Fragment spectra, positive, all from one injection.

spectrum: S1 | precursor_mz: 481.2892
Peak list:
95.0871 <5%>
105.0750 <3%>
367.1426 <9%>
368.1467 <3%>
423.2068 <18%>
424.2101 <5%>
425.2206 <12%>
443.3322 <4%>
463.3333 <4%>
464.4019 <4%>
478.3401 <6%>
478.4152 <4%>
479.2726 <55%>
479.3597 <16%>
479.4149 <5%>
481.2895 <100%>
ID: Ion formula probably C32H37N2O2+. A better scan would help confirm this. It comes off at 8.2 min.

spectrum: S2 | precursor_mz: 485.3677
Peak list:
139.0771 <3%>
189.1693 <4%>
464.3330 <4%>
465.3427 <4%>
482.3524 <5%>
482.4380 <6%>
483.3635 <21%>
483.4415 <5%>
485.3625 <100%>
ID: Ion formula probably C29H50NaO4+. Another ion of the same compound would help confirm this. It comes off at 8.3 min.

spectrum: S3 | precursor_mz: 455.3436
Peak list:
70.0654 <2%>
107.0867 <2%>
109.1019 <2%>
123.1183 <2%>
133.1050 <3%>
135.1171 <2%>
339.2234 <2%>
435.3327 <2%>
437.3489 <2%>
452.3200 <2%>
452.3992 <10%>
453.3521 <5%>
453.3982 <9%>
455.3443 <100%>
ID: Mass differences fit HF to 435.3327. Small ions: 123.1183 C9H15+, 109.1019 C8H13+, 107.0867 C8H11+, 70.0654 C4H8N+. It comes off at 8.5 min.

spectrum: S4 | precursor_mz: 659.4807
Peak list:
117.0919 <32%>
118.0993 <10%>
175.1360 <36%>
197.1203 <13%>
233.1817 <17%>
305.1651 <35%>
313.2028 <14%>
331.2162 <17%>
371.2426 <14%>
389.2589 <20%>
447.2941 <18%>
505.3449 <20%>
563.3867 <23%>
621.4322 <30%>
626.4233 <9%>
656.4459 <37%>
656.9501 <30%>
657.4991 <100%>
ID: Small ions: 118.0993 C4H12N3O+. It comes off at 8.7 min.

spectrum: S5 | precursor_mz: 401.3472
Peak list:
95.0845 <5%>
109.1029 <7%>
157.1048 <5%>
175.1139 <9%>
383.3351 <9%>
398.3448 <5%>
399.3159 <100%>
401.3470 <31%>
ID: Ion formula probably C27H45O2+. A better scan would help confirm this. Some main peaks are unassigned, so the spectrum may be mixed. It comes off at 8.9 min.

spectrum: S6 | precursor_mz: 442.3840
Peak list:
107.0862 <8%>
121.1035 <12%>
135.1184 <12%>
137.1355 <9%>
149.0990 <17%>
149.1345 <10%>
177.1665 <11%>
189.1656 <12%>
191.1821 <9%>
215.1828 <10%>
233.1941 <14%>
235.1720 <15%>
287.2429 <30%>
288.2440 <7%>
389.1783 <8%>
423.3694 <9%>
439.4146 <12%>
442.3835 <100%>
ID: Small ions: 149.1345 C11H17+, 135.1184 C10H15+, 107.0862 C8H11+. It comes off at 8.9 min.

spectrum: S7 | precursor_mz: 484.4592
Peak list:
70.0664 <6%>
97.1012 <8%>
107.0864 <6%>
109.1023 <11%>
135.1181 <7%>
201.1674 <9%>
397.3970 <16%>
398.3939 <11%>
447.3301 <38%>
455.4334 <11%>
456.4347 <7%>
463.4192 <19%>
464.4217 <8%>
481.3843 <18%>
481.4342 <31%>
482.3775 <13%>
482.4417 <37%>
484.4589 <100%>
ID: Small ions: 135.1181 C10H15+, 109.1023 C8H13+, 107.0864 C8H11+, 97.1012 C7H13+, 70.0664 C4H8N+. It comes off at 9.0 min.

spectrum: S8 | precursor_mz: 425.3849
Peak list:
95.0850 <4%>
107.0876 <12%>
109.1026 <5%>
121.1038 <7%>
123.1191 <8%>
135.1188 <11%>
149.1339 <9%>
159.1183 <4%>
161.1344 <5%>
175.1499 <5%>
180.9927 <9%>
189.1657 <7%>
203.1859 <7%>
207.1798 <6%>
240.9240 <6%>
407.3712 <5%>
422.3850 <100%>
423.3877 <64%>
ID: Small ions: 149.1339 C11H17+, 135.1188 C10H15+. It comes off at 9.1 min.

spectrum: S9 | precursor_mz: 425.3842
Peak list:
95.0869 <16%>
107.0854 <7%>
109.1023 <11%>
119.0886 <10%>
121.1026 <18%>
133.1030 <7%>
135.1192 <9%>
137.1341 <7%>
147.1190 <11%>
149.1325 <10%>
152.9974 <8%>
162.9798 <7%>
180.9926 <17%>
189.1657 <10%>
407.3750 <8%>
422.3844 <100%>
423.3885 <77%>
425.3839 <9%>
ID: Small ions: 137.1341 C10H17+, 121.1026 C9H13+, 109.1023 C8H13+, 95.0869 C7H11+. It comes off at 9.1 min.

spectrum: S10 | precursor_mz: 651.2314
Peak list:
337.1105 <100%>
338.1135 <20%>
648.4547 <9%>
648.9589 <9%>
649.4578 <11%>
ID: Tentative formulas, best first: C31H39O15+ (60% of fragment height). It comes off at 9.1 min.

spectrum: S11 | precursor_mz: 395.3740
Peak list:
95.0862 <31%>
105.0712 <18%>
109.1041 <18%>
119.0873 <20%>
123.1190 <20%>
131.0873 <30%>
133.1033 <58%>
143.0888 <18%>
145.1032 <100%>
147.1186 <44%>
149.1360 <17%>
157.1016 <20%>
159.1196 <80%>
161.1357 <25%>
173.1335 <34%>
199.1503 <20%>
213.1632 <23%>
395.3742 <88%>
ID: Small ions: 95.0862 C7H11+. It comes off at 9.2 min.

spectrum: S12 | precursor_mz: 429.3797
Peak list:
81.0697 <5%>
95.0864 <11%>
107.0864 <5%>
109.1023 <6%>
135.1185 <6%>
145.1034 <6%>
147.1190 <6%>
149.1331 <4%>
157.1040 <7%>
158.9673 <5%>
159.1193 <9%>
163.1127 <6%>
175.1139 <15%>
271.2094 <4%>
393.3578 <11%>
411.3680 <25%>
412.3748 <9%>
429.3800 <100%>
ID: Mass differences fit H2O to 411.3680, 2 H2O to 393.3578. Small ions: 149.1331 C11H17+, 135.1185 C10H15+, 109.1023 C8H13+, 107.0864 C8H11+, 95.0864 C7H11+. Tentative formulas, best first: C23H49N4O3+ (64% of fragment height). It comes off at 9.4 min.

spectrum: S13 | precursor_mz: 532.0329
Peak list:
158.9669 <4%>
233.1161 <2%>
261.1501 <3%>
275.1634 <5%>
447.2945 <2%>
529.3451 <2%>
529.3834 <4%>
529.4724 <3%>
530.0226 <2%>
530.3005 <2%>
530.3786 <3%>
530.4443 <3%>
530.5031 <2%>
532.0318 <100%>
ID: Reads as inorganic or metal-containing ion. A better scan would help confirm this. It comes off at 9.6 min.

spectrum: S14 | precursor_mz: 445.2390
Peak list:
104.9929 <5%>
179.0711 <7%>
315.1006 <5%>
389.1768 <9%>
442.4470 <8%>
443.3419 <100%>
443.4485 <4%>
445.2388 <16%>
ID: Ion formula probably C20H39NaO7P+. A better scan would help confirm this. Some main peaks are unassigned, so the spectrum may be mixed. It comes off at 9.9 min.

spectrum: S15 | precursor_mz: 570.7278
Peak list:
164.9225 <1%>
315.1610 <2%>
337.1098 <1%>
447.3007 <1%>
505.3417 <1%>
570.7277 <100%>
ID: Reads as inorganic or metal-containing ion. A better scan would help confirm this. It comes off at 10.0 min.

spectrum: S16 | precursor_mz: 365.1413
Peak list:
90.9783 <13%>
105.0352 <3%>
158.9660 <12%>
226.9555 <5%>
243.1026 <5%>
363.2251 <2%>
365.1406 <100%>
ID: Ion formula probably C20H22NaO5+. A better scan would help confirm this. It comes off at 10.1 min.
Assigned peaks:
  90.9783 C3NaO2+
  105.0352 C7H5O+
  243.1026 C15H15O3+ loss of C5H7NaO2
  365.1406 precursor

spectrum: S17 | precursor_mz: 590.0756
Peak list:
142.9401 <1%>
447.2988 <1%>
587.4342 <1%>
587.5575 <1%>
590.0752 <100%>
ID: Reads as inorganic or metal-containing ion. A better scan would help confirm this. It comes off at 10.2 min.

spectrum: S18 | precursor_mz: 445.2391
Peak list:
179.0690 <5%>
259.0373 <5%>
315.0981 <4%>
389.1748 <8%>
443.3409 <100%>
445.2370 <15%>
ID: Ion formula probably C20H39NaO7P+. Some main peaks are unassigned, so the spectrum may be mixed. It comes off at 10.4 min.

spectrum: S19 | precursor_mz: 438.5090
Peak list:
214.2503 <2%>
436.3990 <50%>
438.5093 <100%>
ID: Ion formula probably C30H64N+. A better scan would help confirm this. It comes off at 10.4 min.

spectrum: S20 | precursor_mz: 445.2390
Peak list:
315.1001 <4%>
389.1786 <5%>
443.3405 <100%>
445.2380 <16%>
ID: Ion formula probably C20H39NaO7P+. A better scan would help confirm this. Some main peaks are unassigned, so the spectrum may be mixed. It comes off at 10.5 min.

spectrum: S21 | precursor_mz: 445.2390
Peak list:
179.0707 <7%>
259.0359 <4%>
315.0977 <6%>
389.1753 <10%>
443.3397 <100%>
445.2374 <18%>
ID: Ion formula probably C20H39NaO7P+. A better scan would help confirm this. Some main peaks are unassigned, so the spectrum may be mixed. It comes off at 10.5 min.

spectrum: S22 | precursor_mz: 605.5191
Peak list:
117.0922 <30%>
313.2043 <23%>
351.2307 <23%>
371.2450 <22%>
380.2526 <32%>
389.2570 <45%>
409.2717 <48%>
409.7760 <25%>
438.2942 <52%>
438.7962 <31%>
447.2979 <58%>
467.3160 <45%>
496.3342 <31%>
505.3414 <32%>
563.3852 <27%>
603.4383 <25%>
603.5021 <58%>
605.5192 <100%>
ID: Ion formula probably C36H70NaO5+. Another ion of the same compound would help confirm this. Some main peaks are unassigned, so the spectrum may be mixed. It comes off at 10.5 min.

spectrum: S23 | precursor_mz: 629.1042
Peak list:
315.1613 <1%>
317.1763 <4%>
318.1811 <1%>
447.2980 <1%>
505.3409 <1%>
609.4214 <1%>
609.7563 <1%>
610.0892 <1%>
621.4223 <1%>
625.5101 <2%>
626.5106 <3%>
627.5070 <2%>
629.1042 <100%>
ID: Reads as inorganic or metal-containing ion. A better scan would help confirm this. It comes off at 10.6 min.

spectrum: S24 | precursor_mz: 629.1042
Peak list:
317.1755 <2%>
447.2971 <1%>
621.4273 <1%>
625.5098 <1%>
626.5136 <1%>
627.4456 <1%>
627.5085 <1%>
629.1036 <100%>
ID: Reads as inorganic or metal-containing ion. A better scan would help confirm this. It comes off at 10.7 min.

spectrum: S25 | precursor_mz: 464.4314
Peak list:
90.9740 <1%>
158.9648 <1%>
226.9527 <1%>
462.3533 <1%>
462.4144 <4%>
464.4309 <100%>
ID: Tentative formulas, best first: C33H54N+ (37% of fragment height). It comes off at 10.7 min.

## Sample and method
Organism or sample type: Homo sapiens
MS platform: impact
Sample: method: C18 RP-UHPLC, positive mode, Bruker Maxis Impact; material: Urine
Project: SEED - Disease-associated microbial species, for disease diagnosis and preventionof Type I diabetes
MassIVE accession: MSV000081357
